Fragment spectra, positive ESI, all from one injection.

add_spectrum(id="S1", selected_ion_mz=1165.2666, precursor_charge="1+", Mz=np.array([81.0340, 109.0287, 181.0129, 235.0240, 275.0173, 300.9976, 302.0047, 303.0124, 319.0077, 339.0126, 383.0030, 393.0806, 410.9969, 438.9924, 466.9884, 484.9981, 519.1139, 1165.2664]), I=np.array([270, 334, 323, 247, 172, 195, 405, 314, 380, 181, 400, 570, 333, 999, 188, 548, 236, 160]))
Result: By mass alone: 109.0287 C6H5O2+, 81.0340 C5H5O+. RT = 6.8 min

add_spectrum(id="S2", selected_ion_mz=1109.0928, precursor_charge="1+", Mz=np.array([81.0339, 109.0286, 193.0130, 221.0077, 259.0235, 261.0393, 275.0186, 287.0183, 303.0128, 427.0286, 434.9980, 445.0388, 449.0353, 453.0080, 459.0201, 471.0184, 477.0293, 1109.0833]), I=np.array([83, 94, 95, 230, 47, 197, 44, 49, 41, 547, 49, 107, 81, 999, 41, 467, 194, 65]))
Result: By mass alone: 109.0286 C6H5O2+, 81.0339 C5H5O+. RT = 2.0 min

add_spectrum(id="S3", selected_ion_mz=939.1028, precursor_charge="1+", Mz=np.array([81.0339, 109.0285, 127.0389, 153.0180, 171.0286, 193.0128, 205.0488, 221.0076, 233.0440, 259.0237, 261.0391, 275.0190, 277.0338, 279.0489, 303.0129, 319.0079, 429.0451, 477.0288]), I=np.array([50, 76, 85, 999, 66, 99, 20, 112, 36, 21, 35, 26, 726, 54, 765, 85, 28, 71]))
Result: C41H31O26+; most likely C41H30O26 as [M+H]+. No structure assigned. RT = 4.2 min.
Peak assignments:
477.0288 C20H13O14+
279.0489 C13H11O7+
277.0338 C13H9O7+
193.0128 C9H5O5+
171.0286 C7H7O5+
153.0180 C7H5O4+
109.0285 C6H5O2+
81.0339 C5H5O+
Chance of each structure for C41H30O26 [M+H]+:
Tellimagrandin II, O=C(OC1OC2COC(=O)c3cc(O)c(O)c(O)c3-c3c(cc(O)c(O)c3O)C(=O)OC2C(OC(=O)c2cc(O)c(O)c(O)c2)C1OC(=O)c1cc(O)c(O)c(O)c1)c1cc(O)c(O)c(O)c1 0.24
O=C(OCC1OC(OC(=O)c2cc(O)c(O)c(O)c2)C2OC(=O)c3cc(O)c(O)c(O)c3-c3c(cc(O)c(O)c3O)C(=O)OC2C1OC(=O)c1cc(O)c(O)c(O)c1)c1cc(O)c(O)c(O)c1 0.03
none of these 0.73

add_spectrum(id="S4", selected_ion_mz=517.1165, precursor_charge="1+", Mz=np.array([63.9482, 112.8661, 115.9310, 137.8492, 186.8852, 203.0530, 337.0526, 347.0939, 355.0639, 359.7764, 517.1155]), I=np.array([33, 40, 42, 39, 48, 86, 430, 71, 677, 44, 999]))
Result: C19H26NaO15+; most likely C19H26O15 as [M+Na]+. No structure assigned. RT = 2.3 min.
Peak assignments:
517.1155 precursor
355.0639 C13H16NaO10+ (loss of C6H10O5)
347.0939 C12H20NaO10+ (loss of C7H6O5)
337.0526 C13H14NaO9+ (loss of C6H12O6)
203.0530 C6H12NaO6+
Chance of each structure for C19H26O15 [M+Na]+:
2-O-Galloylsucrose, O=C(OC1C(OC2(CO)OC(CO)C(O)C2O)OC(CO)C(O)C1O)c1cc(O)c(O)c(O)c1 0.14
1a(2)-O-Galloylsucrose, O=C(OCC1(OC2OC(CO)C(O)C(O)C2O)OC(CO)C(O)C1O)c1cc(O)c(O)c(O)c1 0.11
6a(2)-O-Galloylsucrose, O=C(OCC1OC(CO)(OC2OC(CO)C(O)C(O)C2O)C(O)C1O)c1cc(O)c(O)c(O)c1 0.05
O=C(OC1C(CO)OC(CO)(OC2OC(CO)C(O)C(O)C2O)C1O)c1cc(O)c(O)c(O)c1 0.05
none of these 0.65

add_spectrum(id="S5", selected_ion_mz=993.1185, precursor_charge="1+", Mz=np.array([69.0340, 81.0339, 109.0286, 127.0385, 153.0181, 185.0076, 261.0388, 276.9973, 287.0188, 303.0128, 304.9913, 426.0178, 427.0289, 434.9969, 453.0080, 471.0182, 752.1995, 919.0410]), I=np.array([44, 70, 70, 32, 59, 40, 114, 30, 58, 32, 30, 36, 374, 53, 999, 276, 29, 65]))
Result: By mass alone: 109.0286 C6H5O2+, 81.0339 C5H5O+. RT = 5.3 min

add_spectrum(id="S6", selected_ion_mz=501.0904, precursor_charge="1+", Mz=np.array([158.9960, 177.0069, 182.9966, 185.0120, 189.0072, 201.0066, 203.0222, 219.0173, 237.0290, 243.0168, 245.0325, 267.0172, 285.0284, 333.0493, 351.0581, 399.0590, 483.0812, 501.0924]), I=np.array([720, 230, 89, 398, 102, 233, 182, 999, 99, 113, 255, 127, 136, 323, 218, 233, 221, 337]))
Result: Mass differences fit H2O to 483.0812. RT = 5.3 min

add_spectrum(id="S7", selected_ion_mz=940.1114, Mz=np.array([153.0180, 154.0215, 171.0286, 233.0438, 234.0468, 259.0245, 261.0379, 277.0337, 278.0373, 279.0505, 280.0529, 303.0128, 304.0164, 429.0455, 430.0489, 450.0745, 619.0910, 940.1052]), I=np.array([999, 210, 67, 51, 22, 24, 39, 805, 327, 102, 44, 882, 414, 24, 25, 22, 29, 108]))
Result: [M+H]+ of C41H30O26; a weak lead is Punicafolin, O=C(OC1OC2COC(=O)c3cc(O)c(O)c(O)c3-c3c(cc(O)c(O)c3O)C(=O)OC(C2OC(=O)c2cc(O)c(O)c(O)c2)C1OC(=O)c1cc(O)c(O)c(O)c1)c1cc(O)c(O)c(O)c1 or something close to it. Class: Tannins. The selected precursor is its M+1 isotope peak. RT = 3.8 min

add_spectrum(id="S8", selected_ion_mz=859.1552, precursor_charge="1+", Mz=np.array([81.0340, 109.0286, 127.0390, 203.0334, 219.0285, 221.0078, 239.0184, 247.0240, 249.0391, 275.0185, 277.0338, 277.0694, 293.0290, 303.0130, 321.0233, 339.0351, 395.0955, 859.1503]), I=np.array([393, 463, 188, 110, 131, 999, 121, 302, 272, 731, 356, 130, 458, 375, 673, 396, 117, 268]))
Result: Best ion formula, uncertain: C38H35O23+. RT = 4.9 min.
Peak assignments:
859.1503 precursor
395.0955 C18H19O10+
339.0351 C14H11O10+
321.0233 C14H9O9+
293.0290 C13H9O8+
277.0694 C14H13O6+
277.0338 C13H9O7+
275.0185 C13H7O7+
249.0391 C12H9O6+
247.0240 C12H7O6+
239.0184 C10H7O7+
219.0285 C11H7O5+
203.0334 C11H7O4+
109.0286 C6H5O2+
81.0340 C5H5O+

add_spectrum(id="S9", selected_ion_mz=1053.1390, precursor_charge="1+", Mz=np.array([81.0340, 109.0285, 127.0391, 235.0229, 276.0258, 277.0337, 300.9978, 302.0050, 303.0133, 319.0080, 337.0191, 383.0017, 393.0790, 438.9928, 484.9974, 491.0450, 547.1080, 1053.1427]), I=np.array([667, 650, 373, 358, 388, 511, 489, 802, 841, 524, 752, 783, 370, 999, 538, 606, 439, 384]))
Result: Best ion formula, uncertain: C46H37O29+. RT = 5.2 min.
Peak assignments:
1053.1427 precursor
491.0450 C21H15O14+
337.0191 C14H9O10+
277.0337 C13H9O7+
276.0258 C13H8O7+•
235.0229 C11H7O6+
109.0285 C6H5O2+
81.0340 C5H5O+

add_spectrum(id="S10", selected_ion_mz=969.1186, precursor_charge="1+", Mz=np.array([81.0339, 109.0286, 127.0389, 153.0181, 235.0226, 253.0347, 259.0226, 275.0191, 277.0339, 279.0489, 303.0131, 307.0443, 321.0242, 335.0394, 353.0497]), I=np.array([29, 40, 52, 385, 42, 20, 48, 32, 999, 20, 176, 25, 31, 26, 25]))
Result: Best ion formula, uncertain: C42H33O27+. Another ion of the same compound would help confirm this. RT = 4.4 min.
Peak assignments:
277.0339 C13H9O7+
259.0226 C13H7O6+
235.0226 C11H7O6+
153.0181 C7H5O4+

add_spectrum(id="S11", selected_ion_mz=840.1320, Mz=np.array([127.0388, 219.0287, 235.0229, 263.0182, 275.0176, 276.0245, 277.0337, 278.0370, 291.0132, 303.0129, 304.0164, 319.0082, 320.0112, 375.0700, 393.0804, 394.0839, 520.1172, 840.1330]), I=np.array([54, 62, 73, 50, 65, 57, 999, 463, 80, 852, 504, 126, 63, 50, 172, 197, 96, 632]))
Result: Best ion formula, uncertain: C38H31O22+. The selected precursor is its M+1 isotope peak. RT = 5.3 min

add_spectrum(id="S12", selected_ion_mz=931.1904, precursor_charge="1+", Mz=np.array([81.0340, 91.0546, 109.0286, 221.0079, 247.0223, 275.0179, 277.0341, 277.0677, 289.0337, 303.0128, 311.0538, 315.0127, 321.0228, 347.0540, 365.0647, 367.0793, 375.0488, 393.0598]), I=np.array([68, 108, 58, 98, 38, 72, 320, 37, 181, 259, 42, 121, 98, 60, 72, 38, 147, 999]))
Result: By mass alone: 109.0286 C6H5O2+, 91.0546 C7H7+, 81.0340 C5H5O+. RT = 5.3 min

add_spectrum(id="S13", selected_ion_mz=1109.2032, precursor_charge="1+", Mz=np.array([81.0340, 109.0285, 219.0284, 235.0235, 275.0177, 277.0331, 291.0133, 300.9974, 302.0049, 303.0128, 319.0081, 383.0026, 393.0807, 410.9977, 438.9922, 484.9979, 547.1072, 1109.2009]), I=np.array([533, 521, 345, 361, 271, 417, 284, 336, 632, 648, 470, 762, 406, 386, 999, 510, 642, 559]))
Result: By mass alone: 109.0285 C6H5O2+, 81.0340 C5H5O+. RT = 6.2 min

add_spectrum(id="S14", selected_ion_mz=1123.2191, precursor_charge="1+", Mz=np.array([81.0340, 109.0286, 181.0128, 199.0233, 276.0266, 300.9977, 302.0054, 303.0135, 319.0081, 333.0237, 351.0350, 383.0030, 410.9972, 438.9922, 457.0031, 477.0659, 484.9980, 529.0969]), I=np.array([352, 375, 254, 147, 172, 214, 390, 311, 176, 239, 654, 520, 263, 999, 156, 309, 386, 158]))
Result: By mass alone: 109.0286 C6H5O2+, 81.0340 C5H5O+. RT = 6.2 min

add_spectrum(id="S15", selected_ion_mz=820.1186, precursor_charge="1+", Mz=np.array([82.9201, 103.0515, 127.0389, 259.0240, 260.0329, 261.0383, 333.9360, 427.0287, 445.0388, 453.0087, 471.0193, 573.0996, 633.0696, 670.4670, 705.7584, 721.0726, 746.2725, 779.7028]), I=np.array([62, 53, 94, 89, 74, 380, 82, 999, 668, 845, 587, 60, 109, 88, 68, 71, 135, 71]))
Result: C34H30NO23+; most likely C34H26O23 as [M+NH4]+. No structure assigned. Class: Tannins. RT = 2.1 min.
Peak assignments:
633.0696 C27H21O18+ (loss of C7H9NO5)
471.0193 C21H11O13+
445.0388 C20H13O12+
427.0287 C20H11O11+
333.9360 CH4NO19+
261.0383 C13H9O6+
259.0240 C13H7O6+
Chance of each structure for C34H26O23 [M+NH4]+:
Mallotinic acid, O=C(OC1OC2COC(=O)c3cc(O)c(O)c(O)c3-c3c(cc(Oc4c(C(=O)O)cc(O)c(O)c4O)c(O)c3O)C(=O)OC(C2O)C1O)c1cc(O)c(O)c(O)c1 0.12
O=C(OC1OC2COC(=O)c3cc(Oc4c(C(=O)O)cc(O)c(O)c4O)c(O)c(O)c3-c3c(cc(O)c(O)c3O)C(=O)OC2C(O)C1O)c1cc(O)c(O)c(O)c1 0.05
O=C(OC1C(O)OC2COC(=O)c3cc(O)c(O)c(O)c3-c3c(cc(Oc4c(C(=O)O)cc(O)c(O)c4O)c(O)c3O)C(=O)OC2C1O)c1cc(O)c(O)c(O)c1 0.04
none of these 0.79

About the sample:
Organism: Acer saccharum
Acquired on: Orbitrap Fusion
Sample: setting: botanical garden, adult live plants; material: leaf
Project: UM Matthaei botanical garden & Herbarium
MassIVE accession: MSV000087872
